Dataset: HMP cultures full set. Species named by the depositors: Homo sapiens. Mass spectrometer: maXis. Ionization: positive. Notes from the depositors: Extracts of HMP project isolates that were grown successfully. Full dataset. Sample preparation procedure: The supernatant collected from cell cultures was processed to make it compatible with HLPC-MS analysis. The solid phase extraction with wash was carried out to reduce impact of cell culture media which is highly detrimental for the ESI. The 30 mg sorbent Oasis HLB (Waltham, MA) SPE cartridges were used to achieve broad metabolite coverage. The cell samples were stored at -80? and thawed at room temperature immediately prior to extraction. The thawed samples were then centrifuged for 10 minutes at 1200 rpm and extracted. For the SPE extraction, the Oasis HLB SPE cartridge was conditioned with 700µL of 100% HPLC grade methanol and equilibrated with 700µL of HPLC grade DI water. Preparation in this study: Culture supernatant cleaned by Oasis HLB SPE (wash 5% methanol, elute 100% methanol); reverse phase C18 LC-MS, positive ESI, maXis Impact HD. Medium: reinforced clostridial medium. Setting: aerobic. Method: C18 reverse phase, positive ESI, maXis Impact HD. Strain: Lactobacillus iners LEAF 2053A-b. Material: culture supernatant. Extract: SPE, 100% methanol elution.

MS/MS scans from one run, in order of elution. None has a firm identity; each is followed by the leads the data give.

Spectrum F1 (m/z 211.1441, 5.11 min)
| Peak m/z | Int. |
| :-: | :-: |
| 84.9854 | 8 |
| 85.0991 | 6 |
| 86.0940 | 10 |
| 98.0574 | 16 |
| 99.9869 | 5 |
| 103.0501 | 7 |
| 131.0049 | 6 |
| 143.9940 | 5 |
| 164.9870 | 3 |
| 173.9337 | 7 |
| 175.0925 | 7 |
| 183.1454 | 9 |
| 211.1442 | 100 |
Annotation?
C11H19N2O2+; most likely C11H18N2O2 as [M+H]+. No structure assigned.

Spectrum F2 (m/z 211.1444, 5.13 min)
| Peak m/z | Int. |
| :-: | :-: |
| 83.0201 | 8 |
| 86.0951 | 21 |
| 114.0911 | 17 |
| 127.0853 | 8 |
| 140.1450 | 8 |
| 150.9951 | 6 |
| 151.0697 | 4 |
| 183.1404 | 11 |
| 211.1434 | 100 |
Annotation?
C11H19N2O2+; most likely C11H18N2O2 as [M+H]+. No structure assigned. (p = 0.85).
Assigned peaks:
- m/z 211.1434 C11H19N2O2+ precursor
- m/z 127.0853 C6H11N2O+
- m/z 114.0911 C6H12NO+
- m/z 86.0951 C5H12N+

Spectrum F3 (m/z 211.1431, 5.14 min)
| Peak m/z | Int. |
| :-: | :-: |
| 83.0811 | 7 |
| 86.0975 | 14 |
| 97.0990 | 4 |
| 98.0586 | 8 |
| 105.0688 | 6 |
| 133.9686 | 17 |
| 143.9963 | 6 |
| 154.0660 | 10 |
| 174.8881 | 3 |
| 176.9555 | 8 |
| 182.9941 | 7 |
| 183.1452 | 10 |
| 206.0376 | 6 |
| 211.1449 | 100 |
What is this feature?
Ion formula C11H19N2O2+; adduct and structure open. This scan alone may not settle the call.

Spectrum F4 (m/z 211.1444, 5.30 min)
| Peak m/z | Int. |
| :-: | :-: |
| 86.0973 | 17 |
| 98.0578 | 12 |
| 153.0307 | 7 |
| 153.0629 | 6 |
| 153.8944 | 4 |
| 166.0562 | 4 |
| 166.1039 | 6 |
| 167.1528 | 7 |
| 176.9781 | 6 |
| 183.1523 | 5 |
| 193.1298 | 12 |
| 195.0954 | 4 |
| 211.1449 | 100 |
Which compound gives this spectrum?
C11H19N2O2+; most likely C11H18N2O2 as [M+H]+. No structure assigned.

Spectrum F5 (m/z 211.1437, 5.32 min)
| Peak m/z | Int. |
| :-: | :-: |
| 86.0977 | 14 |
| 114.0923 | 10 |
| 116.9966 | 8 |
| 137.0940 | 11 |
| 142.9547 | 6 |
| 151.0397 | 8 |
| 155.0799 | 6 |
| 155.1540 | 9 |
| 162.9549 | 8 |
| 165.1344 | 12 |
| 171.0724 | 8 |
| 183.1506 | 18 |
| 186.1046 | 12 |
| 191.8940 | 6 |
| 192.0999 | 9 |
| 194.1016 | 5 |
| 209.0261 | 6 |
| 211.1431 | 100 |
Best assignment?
C11H19N2O2+; most likely C11H18N2O2 as [M+H]+. No structure assigned.

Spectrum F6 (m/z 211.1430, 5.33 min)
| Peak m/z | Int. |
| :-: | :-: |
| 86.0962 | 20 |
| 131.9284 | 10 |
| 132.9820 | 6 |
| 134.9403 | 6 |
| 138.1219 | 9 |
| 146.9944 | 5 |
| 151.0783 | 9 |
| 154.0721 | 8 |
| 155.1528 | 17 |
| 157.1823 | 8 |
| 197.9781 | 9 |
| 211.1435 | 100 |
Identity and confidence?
Tentatively Cyclo(proline-leucine), CC(C)CC1NC(=O)C2CCCN2C1=O or a related isomer (C11H18N2O2, [M+H]+).

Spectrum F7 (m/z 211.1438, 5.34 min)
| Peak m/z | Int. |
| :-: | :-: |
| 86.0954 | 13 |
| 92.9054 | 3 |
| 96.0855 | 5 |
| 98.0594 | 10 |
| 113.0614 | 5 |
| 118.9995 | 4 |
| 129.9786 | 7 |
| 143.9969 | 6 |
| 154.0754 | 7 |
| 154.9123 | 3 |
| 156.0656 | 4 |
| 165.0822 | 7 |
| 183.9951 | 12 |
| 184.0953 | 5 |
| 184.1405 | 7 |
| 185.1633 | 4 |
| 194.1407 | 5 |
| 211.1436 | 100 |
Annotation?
C11H19N2O2+; most likely C11H18N2O2 as [M+H]+. No structure assigned.

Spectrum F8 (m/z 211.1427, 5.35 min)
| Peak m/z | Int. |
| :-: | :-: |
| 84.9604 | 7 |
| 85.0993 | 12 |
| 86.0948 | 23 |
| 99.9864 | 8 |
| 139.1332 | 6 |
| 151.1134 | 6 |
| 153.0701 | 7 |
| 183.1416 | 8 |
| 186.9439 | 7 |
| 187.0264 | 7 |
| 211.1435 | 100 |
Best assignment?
Ion formula C11H19N2O2+; adduct and structure open. This scan alone may not settle the call.

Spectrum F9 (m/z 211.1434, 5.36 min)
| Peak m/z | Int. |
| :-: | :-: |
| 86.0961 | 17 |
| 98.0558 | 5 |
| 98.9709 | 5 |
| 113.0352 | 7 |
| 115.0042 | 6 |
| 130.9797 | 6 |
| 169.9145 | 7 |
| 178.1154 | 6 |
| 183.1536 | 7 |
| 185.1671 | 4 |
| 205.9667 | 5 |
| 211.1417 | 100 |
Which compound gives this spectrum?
C11H19N2O2+; most likely C11H18N2O2 as [M+H]+. No structure assigned.

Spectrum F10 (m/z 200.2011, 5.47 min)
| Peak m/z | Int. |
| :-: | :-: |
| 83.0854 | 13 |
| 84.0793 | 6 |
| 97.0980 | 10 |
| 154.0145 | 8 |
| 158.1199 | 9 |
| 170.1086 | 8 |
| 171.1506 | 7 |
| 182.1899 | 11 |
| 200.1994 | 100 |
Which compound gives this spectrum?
C12H26NO+; most likely C12H25NO as [M+H]+. No structure assigned.

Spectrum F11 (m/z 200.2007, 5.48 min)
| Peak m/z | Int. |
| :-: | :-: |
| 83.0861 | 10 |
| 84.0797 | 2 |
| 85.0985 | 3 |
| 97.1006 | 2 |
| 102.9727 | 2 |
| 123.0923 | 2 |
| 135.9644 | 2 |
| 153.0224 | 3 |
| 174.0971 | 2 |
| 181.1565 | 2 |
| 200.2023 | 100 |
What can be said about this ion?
Small ions: 97.1006 C7H13+, 84.0797 C5H10N+, 83.0861 C6H11+. Possible markers: 84.0797 (lysine or pipecolate immonium).

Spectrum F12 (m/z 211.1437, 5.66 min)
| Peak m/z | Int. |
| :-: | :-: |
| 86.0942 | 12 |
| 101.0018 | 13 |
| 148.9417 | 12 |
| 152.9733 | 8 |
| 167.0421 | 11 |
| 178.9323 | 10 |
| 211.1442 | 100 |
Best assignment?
Tentative composition C11H19N2O2+.

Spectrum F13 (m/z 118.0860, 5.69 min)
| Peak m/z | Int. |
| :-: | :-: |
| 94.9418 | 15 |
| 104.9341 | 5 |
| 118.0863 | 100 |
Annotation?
Tentative composition C5H12NO2+. This scan alone may not settle the call.

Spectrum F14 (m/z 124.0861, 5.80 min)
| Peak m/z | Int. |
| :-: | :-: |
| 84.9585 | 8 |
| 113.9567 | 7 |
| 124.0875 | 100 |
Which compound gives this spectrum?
Ion formula C6H10N3+; adduct and structure open. This scan alone may not settle the call.

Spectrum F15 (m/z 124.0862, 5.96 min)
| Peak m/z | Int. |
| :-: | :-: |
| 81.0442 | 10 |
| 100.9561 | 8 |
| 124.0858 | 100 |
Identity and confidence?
C6H10N3+; most likely C6H9N3 as [M+H]+. No structure assigned. This scan alone may not settle the call. (p = 0.82).
Assigned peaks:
- m/z 124.0858 C6H10N3+ precursor
- m/z 81.0442 C4H5N2+
Possible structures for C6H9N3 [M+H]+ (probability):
- NC1CC1c1cnc[nH]1 7%
- Ampyzine, CN(C)c1cnccn1 4%
- 5-(aziridin-2-ylmethyl)-1H-imidazole, c1ncc(CC2CN2)[nH]1 3%
- none of these 86%

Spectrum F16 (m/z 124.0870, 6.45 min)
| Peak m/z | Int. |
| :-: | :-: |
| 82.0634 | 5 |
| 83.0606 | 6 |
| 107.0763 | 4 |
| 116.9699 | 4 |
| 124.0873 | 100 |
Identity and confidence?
Tentative composition C6H10N3+. This scan alone may not settle the call.

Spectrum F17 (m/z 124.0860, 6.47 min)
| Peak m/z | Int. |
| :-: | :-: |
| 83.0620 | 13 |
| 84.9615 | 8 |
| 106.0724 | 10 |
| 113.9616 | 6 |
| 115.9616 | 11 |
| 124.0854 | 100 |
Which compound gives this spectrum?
Tentative composition C6H10N3+. This scan alone may not settle the call.

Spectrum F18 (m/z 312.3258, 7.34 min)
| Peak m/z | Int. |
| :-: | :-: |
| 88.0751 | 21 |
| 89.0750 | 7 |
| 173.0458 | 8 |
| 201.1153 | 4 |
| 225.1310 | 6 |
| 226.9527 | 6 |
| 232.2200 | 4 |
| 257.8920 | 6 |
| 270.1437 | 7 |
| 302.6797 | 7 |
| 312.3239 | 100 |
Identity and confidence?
Tentative composition C20H42NO+.

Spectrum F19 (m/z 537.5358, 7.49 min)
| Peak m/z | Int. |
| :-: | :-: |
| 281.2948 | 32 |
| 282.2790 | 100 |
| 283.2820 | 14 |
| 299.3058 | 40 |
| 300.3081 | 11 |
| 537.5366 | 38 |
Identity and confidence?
Tentatively N-[2-(hexadecanoylamino)ethyl]hexadecanamide, CCCCCCCCCCCCCCCC(=O)NCCNC(=O)CCCCCCCCCCCCCCC or a related isomer (C34H68N2O2, [M+H]+). (p = 0.68).
Assigned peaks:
- m/z 537.5366 C34H69N2O2+ precursor
- m/z 299.3058 C18H39N2O+
- m/z 282.2790 C18H36NO+
- m/z 281.2948 C18H37N2+
Possible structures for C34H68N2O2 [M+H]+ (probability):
- N-[2-(hexadecanoylamino)ethyl]hexadecanamide, CCCCCCCCCCCCCCCC(=O)NCCNC(=O)CCCCCCCCCCCCCCC 68%
- none of these 32%

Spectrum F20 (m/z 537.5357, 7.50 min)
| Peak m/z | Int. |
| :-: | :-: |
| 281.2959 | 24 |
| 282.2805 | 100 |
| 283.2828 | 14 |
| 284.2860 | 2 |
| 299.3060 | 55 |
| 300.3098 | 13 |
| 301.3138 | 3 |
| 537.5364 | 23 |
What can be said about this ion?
Ion formula C34H69N2O2+; adduct and structure open. This scan alone may not settle the call.

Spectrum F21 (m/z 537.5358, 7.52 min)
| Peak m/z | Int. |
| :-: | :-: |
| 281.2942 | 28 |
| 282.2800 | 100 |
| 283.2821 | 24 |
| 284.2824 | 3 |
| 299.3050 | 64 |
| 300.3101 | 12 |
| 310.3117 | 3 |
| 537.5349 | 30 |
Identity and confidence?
Tentatively N-[2-(hexadecanoylamino)ethyl]hexadecanamide, CCCCCCCCCCCCCCCC(=O)NCCNC(=O)CCCCCCCCCCCCCCC or a related isomer (C34H68N2O2, [M+H]+). Likely class: Fatty Acyls. (p = 0.67).
Assigned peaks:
- m/z 537.5349 C34H69N2O2+ precursor
- m/z 299.3050 C18H39N2O+
- m/z 282.2800 C18H36NO+
- m/z 281.2942 C18H37N2+
Possible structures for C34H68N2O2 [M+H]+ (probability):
- N-[2-(hexadecanoylamino)ethyl]hexadecanamide, CCCCCCCCCCCCCCCC(=O)NCCNC(=O)CCCCCCCCCCCCCCC 67%
- none of these 33%

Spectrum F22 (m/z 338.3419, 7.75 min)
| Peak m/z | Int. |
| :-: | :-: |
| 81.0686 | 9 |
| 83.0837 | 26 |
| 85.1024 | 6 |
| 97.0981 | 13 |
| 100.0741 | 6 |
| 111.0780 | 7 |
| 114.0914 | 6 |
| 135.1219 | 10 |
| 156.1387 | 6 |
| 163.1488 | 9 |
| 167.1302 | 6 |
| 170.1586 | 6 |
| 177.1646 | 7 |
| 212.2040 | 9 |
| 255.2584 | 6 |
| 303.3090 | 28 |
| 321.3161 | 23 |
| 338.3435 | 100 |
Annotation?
Small ions: 156.1387 C9H18NO+, 114.0914 C6H12NO+.

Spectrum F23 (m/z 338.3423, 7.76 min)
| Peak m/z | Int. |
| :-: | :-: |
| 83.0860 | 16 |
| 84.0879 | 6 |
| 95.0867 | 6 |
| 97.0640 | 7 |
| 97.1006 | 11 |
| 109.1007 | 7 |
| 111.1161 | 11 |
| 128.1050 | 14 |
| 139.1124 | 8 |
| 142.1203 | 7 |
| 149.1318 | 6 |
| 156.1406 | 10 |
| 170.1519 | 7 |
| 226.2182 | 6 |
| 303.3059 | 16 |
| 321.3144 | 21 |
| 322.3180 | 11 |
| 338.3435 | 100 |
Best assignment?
Neutral losses: NH3 to 321.3144. Small ions: 111.1161 C8H15+, 109.1007 C8H13+, 97.1006 C7H13+, 83.0860 C6H11+.

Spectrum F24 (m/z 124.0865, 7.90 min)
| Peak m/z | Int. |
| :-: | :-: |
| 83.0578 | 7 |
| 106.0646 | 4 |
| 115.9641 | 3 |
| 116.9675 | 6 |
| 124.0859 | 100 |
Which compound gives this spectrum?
Tentative composition C6H10N3+.

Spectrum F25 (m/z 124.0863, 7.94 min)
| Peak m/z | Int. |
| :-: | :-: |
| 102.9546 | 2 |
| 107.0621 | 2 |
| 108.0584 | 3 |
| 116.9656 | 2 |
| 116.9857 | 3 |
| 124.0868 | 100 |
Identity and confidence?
Tentative composition C6H10N3+.
